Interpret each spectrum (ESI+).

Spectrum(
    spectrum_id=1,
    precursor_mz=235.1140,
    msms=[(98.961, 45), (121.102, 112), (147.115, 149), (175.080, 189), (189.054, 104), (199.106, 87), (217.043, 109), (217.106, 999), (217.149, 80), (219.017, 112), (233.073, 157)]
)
Mass differences fit H2O to 217.106. By mass alone: 121.102 C9H13+. Ranked ion formulas (unconfirmed): C10H19O6+, score 0.40. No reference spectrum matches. RT = 146 s

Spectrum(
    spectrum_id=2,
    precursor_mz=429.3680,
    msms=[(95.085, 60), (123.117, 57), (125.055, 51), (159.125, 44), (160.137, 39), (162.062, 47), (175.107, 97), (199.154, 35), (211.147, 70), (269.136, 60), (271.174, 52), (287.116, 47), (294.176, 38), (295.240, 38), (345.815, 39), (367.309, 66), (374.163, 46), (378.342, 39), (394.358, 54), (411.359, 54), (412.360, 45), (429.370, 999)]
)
Mass differences fit H2O to 411.359. Ranked ion formulas (unconfirmed): C24H49N2O4+, score 0.58. Top candidate: [M+H]+ of C24H48N2O4. Under C24H49N2O4+: fragments: 411.359 C24H47N2O3+, 211.147 C16H19+, 175.107 C7H15N2O3+, 125.055 C2H9N2O4+, 123.117 C9H15+, 95.085 C7H11+. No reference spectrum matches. RT = 507 s

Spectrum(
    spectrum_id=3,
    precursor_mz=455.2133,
    msms=[(113.058, 133, "C4H10NaO2+"), (129.092, 136, "C7H13O2+"), (149.059, 141), (157.087, 133, "C8H13O3+"), (178.088, 199), (183.137, 141), (211.095, 239), (213.111, 252), (231.134, 148, "C13H20NaO2+"), (245.139, 322), (246.142, 199), (255.151, 131), (267.117, 450, "C14H20O3P+"), (267.157, 161), (281.136, 143), (295.217, 189), (302.141, 131), (305.097, 133), (311.189, 151), (421.259, 176), (453.156, 141), (453.245, 999)]
)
Tentative composition C21H37NaO7P+. This spectrum alone may not be enough to confirm it. Estimated probability 0.71. RT = 286 s

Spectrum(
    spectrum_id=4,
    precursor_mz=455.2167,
    msms=[(89.061, 50, "C4H9O2+"), (107.075, 44), (193.119, 45, "C10H18NaO2+"), (208.957, 46), (211.093, 171, "C9H16NaO4+"), (214.110, 47), (231.111, 42), (237.110, 66), (239.124, 999, "C11H20NaO4+"), (240.135, 178), (245.075, 42), (246.148, 48), (267.136, 101, "C18H19O2+"), (275.145, 45, "C11H24NaO6+"), (281.133, 42), (282.176, 41), (295.151, 145, "C14H24NaO5+"), (348.174, 44), (408.130, 42), (438.251, 39), (453.246, 131), (453.266, 85)]
)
Tentative composition C21H36NaO9+. RT = 266 s

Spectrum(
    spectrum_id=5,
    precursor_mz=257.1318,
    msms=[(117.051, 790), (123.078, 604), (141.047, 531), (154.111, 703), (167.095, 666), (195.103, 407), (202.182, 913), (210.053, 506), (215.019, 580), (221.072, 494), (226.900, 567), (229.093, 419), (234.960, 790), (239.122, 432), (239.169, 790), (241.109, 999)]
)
Tentative composition C11H22NaO5+. This ion alone may not settle the call. RT = 166 s

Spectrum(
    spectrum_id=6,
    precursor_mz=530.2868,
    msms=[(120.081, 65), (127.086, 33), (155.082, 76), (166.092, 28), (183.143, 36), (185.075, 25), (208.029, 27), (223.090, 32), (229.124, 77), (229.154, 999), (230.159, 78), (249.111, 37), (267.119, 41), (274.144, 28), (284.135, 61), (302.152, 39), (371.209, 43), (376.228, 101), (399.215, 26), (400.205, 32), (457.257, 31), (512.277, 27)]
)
Ranked ion formulas (unconfirmed): C25H44N3O7S+, score 0.18. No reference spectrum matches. RT = 201 s

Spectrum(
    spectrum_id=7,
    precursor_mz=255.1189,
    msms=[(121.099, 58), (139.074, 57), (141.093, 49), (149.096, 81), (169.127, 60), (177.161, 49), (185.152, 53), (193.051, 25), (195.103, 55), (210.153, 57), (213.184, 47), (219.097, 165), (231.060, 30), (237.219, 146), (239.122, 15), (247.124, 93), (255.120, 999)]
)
Tentative composition C11H20NaO5+. This ion alone may not settle the call. RT = 193 s

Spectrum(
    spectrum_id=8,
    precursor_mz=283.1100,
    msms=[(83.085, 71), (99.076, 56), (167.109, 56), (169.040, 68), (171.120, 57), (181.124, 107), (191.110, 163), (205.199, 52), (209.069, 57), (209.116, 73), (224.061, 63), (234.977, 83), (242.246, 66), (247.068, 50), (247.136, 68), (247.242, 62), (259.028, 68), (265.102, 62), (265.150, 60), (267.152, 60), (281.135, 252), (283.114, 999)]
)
Mass differences fit H2O to 265.102, HCl to 247.136. By mass alone: 83.085 C6H11+. No confident formula. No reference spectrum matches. RT = 154 s

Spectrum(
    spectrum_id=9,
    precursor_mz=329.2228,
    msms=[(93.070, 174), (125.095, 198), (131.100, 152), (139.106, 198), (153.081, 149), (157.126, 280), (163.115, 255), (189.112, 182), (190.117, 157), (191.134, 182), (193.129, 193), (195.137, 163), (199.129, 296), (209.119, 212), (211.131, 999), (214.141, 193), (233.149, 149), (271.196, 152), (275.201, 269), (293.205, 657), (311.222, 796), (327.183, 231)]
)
Mass differences fit 2 H2O to 293.205. No confident formula. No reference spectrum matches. RT = 270 s

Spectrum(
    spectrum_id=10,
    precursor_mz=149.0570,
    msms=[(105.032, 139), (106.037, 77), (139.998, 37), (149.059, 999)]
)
Tentative composition C9H9O2+. Possibly formed in the source. RT = 206 s

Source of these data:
Organism or sample type: Mus musculus
MS platform: maXis
Study design: Mice with atopic dermatitis model samples grouped G1 to G4 were analysed by LC-MS, alongside cultures of Staphylococcus aureus SA113 extracted with different solvents. Blanks and a standard mix were run for quality control.
Preparation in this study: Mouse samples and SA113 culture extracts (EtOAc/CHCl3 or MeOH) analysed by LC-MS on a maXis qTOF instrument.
Sample: group: G1
Study: Staphylococcus aureus SA113 - Mice atopic dermatitis experiments
Keywords: atopic dermatitis, Staphylococcus aureus
